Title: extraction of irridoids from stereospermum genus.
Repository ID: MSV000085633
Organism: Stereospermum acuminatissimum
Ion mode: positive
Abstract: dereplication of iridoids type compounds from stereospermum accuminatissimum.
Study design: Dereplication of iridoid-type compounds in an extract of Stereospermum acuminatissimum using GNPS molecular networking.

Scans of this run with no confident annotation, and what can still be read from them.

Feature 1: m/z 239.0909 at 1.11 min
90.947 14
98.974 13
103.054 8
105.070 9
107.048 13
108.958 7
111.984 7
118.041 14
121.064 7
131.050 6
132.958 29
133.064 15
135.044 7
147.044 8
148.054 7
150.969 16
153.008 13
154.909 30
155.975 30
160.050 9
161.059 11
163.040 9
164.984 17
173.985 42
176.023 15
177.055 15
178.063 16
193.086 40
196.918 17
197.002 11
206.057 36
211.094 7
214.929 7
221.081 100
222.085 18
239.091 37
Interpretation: Likely formula C12H14O5 ([M+H]+, ion C12H15O5+).

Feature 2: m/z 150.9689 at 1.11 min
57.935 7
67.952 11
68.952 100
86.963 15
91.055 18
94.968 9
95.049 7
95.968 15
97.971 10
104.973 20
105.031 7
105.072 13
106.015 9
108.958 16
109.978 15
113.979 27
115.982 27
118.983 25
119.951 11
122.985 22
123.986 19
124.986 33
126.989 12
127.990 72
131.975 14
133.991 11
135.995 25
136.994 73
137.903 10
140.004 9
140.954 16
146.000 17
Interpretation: Likely inorganic or metal-containing ion. Estimated probability 0.80.

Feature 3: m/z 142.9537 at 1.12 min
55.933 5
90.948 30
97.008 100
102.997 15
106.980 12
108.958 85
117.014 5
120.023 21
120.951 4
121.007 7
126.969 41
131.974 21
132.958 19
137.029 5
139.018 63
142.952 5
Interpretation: Likely iron adduct ion: FeC2H3N2O2+. Estimated probability 0.97.

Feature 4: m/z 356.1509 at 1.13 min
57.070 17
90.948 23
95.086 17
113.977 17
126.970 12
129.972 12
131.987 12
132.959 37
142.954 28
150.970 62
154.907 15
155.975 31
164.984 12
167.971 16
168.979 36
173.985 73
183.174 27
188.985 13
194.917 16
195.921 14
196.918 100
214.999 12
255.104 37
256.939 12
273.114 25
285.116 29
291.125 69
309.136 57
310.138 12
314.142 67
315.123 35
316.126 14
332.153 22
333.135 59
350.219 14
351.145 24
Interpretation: Likely iron adduct ion: FeC16H30NO4+. Estimated probability 0.85.

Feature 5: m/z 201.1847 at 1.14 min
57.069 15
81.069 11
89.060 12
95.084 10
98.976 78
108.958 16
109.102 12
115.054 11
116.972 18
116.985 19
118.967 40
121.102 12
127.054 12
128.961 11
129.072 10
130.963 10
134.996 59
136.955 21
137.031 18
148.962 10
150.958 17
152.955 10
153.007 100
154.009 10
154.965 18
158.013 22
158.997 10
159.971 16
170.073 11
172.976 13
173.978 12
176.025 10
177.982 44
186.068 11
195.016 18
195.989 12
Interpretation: Tentative composition C12H25O2+. The call may need more than this one scan. Some main peaks are unassigned, so the spectrum may be mixed.

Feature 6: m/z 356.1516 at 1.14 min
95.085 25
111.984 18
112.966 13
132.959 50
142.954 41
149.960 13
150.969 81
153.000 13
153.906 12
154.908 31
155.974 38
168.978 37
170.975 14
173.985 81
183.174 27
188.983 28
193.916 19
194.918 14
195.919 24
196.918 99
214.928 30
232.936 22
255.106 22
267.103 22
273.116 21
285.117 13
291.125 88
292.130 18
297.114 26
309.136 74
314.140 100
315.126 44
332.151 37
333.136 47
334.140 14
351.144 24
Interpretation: Likely iron adduct ion: FeC16H30NO4+. Estimated probability 0.85.

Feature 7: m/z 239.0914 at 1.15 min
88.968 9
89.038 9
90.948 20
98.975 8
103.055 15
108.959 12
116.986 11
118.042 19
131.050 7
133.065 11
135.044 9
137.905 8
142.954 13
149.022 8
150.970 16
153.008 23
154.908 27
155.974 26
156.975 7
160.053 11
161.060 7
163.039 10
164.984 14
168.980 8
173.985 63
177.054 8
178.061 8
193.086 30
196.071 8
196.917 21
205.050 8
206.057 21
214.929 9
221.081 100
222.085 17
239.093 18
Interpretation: Likely formula C12H14O5 ([M+H]+, ion C12H15O5+). Some main peaks are unassigned, so the spectrum may be mixed.

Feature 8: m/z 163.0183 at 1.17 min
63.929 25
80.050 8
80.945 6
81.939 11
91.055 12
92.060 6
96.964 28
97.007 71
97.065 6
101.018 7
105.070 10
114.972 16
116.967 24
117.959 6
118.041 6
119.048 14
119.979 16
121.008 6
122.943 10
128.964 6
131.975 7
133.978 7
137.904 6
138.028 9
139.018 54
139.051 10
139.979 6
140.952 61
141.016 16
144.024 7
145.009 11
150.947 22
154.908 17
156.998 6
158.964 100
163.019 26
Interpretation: Losses from the precursor: H2O to 145.009.
